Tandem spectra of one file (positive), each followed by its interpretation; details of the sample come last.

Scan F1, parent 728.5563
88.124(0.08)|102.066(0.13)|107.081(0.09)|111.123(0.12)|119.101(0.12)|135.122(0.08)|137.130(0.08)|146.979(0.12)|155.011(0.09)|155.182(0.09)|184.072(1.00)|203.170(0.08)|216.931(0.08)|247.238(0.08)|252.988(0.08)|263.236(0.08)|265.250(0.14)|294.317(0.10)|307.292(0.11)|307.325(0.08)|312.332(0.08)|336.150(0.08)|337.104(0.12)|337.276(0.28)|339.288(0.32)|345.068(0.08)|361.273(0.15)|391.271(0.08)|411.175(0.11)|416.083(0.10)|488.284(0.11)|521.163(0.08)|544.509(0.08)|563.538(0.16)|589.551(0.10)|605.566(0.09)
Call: Ion formula probably C41H79NO7P+. RT = 9.9 min.
Fragment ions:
m/z 155.011 C3H8O5P+
m/z 263.236 C18H31O+
m/z 294.317 C20H40N+
m/z 339.288 C21H39O3+
m/z 361.273 C23H37O3+
m/z 544.509 C36H66NO2+
m/z 563.538 C37H71O3+

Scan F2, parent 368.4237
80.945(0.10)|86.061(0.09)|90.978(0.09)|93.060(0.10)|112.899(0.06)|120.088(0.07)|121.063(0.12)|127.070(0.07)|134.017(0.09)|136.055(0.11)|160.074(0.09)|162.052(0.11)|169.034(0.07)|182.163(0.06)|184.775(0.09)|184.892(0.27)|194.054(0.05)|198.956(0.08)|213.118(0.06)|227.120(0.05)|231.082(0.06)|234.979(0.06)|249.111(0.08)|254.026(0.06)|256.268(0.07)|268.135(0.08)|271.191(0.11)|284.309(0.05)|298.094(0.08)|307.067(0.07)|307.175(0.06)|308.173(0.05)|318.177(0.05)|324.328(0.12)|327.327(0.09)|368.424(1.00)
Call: Ion formula probably C25H54N+. A better scan would help confirm this. Much of the strong signal is not assigned to this ion. RT = 10.3 min

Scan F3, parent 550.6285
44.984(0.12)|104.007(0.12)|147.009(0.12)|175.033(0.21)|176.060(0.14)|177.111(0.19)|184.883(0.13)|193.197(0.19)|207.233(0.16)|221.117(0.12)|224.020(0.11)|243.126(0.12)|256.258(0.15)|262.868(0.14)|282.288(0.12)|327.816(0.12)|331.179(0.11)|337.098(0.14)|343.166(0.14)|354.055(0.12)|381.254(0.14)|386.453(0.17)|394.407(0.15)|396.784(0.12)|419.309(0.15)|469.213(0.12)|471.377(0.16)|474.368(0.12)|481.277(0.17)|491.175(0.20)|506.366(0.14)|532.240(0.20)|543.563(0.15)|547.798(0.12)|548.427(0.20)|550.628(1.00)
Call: Ion formula probably C38H80N+. Much of the strong signal is not assigned to this ion. RT = 9.9 min

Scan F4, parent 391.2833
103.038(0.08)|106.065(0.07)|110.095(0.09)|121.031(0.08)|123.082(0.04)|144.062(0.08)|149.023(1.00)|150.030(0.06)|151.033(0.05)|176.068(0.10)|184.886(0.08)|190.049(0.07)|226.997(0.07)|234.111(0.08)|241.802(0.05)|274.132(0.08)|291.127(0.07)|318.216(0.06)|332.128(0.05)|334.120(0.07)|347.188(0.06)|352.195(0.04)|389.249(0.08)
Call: Tentatively Dioctyl Phthalate, CCCCCCCCOC(=O)c1ccccc1C(=O)OCCCCCCCC or a related isomer (C24H38O4, [M+H]+). RT = 9.8 min.
Fragment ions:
m/z 103.038 C4H7O3+
m/z 149.023 C8H5O3+
Chance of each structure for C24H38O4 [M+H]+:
2-O-octan-3-yl 1-O-octyl benzene-1,2-dicarboxylate, CCCCCCCCOC(=O)c1ccccc1C(=O)OC(CC)CCCCC, p=7%
Dioctyl Phthalate, CCCCCCCCOC(=O)c1ccccc1C(=O)OCCCCCCCC, p=5%
2-hexadecoxycarbonylbenzoic acid, CCCCCCCCCCCCCCCCOC(=O)c1ccccc1C(=O)O, p=4%
other, p=84%

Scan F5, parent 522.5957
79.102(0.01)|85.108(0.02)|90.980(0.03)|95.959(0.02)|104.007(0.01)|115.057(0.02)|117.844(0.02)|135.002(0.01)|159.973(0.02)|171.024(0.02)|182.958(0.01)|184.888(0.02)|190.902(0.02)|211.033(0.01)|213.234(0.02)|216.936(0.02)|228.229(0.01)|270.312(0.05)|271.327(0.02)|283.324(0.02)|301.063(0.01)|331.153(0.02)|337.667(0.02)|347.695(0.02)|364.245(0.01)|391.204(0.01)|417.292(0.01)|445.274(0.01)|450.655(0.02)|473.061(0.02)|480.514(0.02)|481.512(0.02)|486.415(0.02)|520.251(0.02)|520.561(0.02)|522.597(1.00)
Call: Ion formula probably C36H76N+. RT = 10.4 min

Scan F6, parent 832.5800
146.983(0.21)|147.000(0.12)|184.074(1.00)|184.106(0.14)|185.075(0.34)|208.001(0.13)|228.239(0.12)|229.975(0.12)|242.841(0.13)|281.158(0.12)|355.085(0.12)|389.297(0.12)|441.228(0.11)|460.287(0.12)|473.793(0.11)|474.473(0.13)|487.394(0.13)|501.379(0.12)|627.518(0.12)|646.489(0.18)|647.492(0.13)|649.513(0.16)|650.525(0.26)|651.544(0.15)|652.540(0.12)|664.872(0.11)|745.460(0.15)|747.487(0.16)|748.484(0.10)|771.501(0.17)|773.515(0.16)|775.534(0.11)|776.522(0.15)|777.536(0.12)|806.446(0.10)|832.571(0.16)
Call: Ion formula probably C48H83NO8P+. A better scan would help confirm this. RT = 9.7 min

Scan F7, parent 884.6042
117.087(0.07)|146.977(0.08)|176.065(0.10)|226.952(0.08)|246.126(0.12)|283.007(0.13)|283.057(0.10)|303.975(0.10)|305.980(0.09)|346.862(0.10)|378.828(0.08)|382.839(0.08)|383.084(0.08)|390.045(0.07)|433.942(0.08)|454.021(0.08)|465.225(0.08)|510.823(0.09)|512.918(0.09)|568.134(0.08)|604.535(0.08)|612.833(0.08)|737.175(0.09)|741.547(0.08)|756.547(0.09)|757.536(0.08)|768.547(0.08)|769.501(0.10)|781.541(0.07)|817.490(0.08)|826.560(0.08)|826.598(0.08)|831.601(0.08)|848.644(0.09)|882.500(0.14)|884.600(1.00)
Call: Composition C46H87NNaO13+; not identified further. This ion alone may not settle the call. RT = 10.4 min

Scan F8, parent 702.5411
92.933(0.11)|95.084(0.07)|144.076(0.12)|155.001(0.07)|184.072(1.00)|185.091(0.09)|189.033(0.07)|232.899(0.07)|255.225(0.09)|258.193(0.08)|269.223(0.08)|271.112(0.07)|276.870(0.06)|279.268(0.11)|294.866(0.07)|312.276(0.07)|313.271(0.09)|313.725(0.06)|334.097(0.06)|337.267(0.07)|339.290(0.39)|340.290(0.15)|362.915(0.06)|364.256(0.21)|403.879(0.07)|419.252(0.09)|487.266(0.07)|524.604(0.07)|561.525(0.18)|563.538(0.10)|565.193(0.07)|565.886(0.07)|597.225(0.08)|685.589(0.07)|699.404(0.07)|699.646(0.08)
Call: Ion formula probably C39H77NO7P+. RT = 9.9 min.
Fragment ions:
m/z 279.268 C19H35O+
m/z 339.290 C21H39O3+
m/z 561.525 C37H69O3+
m/z 563.538 C37H71O3+

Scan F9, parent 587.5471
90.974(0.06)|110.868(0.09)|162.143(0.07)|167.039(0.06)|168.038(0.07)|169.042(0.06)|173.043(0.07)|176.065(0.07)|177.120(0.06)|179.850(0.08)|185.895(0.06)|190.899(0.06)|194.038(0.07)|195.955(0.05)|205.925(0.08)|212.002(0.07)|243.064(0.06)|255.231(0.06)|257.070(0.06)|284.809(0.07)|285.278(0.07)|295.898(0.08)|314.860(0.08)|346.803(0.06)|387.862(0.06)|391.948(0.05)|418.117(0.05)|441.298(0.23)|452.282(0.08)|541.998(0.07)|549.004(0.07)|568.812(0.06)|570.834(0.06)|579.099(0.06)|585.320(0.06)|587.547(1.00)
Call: Ion formula probably C36H72N2NaO2+. This ion alone may not settle the call. RT = 10.3 min

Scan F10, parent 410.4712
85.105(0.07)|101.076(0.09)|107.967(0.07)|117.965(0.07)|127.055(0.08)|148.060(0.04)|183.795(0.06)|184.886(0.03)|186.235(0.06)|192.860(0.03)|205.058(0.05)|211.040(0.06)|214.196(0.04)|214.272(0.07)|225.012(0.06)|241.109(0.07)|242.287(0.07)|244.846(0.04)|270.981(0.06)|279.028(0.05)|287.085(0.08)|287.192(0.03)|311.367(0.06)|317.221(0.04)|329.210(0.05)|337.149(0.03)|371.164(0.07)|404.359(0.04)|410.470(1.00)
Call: Ion formula probably C28H60N+. RT = 9.9 min

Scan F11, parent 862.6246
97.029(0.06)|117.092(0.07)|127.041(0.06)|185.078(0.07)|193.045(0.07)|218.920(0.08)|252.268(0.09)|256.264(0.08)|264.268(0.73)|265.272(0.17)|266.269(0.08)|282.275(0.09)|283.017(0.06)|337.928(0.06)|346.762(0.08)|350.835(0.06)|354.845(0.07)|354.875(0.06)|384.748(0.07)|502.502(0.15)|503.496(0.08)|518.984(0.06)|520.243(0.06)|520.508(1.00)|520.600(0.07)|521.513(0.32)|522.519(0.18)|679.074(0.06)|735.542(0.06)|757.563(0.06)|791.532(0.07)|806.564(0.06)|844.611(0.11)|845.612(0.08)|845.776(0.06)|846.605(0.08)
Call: Ion C46H88NO13+, likely [M+H]+ of C46H87NO13; structure open. A better scan would help confirm this. RT = 10.4 min.
Fragment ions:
m/z 97.029 C5H5O2+
m/z 117.092 C6H13O2+
m/z 252.268 C17H34N+
m/z 256.264 C16H34NO+
m/z 264.268 C18H34N+
m/z 520.508 C34H66NO2+
m/z 735.542 C43H75O9+
m/z 757.563 C39H81O13+
m/z 806.564 C42H80NO13+ loss of C4H8
m/z 844.611 C46H86NO12+ loss of H2O

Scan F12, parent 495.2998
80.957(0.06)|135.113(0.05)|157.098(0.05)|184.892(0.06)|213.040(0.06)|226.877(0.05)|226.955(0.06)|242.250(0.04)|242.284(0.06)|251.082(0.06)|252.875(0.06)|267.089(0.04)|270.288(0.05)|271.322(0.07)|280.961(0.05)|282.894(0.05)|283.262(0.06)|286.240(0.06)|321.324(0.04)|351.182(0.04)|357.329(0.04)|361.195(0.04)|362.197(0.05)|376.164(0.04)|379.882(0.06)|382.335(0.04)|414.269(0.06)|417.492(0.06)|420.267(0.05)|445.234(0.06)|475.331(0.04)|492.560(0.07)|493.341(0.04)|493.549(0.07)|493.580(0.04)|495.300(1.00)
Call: Composition C29H45NaO3P+; not identified further. This ion alone may not settle the call. RT = 9.7 min

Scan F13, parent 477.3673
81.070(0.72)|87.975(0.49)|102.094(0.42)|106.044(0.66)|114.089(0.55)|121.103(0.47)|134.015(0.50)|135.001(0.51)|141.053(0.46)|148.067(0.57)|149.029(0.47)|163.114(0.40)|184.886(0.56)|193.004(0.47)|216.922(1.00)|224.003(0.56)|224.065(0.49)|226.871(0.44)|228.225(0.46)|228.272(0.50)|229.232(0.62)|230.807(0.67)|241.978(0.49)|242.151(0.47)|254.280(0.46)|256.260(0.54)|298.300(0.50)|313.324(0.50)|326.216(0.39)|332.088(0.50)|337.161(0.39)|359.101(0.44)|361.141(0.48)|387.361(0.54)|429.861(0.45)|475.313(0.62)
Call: Ion formula probably C28H49N2O4+. Much of the strong signal is not assigned to this ion. RT = 10.2 min

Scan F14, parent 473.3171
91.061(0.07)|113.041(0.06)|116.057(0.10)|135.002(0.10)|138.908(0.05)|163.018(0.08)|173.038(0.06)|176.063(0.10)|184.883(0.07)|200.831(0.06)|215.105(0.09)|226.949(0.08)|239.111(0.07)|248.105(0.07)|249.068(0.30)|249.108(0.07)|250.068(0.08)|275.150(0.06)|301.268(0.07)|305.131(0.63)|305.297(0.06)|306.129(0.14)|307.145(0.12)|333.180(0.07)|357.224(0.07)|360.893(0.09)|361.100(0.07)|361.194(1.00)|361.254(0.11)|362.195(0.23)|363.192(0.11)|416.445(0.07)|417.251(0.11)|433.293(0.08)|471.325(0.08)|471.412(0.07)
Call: Ion C29H46O3P+, likely [M+H]+ of C29H45O3P; structure open. Class: Benzene and substituted derivatives. A better scan would help confirm this. RT = 9.7 min.
Fragment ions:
m/z 249.068 C13H14O3P+
m/z 305.131 C17H22O3P+
m/z 307.145 C17H24O3P+
m/z 361.194 C21H30O3P+
Chance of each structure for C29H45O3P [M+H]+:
CC(C)(C)c1ccc(OP(C)(=O)Oc2ccc(C(C)(C)C)cc2C(C)(C)C)c(C(C)(C)C)c1, p=22%
bis(2,4-ditert-butylphenyl) methyl phosphite, COP(Oc1ccc(C(C)(C)C)cc1C(C)(C)C)Oc1ccc(C(C)(C)C)cc1C(C)(C)C, p=12%
Cc1cc(C(C)(C)C)c(OP(O)Oc2ccc(C(C)(C)C)cc2C(C)(C)C)c(C(C)(C)C)c1, p=10%
other, p=56%

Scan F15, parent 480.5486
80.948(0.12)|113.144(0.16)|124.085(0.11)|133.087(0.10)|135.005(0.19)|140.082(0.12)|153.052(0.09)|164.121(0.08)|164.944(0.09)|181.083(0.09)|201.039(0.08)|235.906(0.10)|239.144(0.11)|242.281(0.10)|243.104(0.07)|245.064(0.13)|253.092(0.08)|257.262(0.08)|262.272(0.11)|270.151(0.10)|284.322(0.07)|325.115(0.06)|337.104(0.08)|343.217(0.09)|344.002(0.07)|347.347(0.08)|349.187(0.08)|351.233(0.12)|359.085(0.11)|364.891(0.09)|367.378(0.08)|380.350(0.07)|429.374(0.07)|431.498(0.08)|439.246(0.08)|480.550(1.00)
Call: Ion formula probably C33H70N+. A better scan would help confirm this. Much of the strong signal is not assigned to this ion. RT = 9.9 min

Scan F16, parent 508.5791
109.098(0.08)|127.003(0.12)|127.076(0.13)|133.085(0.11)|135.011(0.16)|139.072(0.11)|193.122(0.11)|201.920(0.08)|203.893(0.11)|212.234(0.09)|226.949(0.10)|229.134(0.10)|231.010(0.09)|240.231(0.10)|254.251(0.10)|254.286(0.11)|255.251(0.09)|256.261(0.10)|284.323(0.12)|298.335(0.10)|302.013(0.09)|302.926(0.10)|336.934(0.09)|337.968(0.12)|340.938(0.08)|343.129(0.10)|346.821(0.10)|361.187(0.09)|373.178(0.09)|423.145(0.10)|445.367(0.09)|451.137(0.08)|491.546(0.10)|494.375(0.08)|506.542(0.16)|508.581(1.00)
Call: Ion formula probably C35H74N+. A better scan would help confirm this. Much of the strong signal is not assigned to this ion. RT = 10.0 min

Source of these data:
Organism: Homo sapiens
Acquired on: maXis
Material: sputum
Method: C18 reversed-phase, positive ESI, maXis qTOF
Title: Cross Sectional CF Sputum Samples
Keywords: cystic fibrosis, sputum
Accession: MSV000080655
